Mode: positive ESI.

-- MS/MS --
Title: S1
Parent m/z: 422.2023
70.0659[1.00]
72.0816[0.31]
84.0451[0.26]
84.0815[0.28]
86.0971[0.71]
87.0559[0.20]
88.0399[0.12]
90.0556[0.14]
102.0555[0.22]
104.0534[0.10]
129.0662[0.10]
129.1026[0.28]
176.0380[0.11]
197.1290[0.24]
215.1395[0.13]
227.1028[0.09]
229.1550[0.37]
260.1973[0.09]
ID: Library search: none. No confident formula. Low-mass fragments fit 129.0662 C5H9N2O2+, 102.0555 C4H8NO2+, 90.0556 C3H8NO2+, 88.0399 C3H6NO2+, 87.0559 C3H7N2O+, 86.0971 C5H12N+, 84.0815 C5H10N+, 84.0451 C4H6NO+, 72.0816 C4H10N+, 70.0659 C4H8N+. Often a marker: 86.0971 (leucine or isoleucine immonium), 84.0815 (lysine or pipecolate immonium), 84.0451 (glutamate or glutamine fragment); isomers are possible. RT = 483 s

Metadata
Organism or sample type: Mus musculus
Mass spectrometer: Q-Exactive
Study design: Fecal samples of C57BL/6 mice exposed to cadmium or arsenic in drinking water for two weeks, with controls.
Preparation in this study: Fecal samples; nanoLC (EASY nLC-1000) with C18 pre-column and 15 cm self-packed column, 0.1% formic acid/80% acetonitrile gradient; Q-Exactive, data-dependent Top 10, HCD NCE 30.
Time: 2 weeks exposure
Strain: C57BL/6
Medium: drinking water
Material: feces
Method: nanoLC Q-Exactive positive DDA
Dataset: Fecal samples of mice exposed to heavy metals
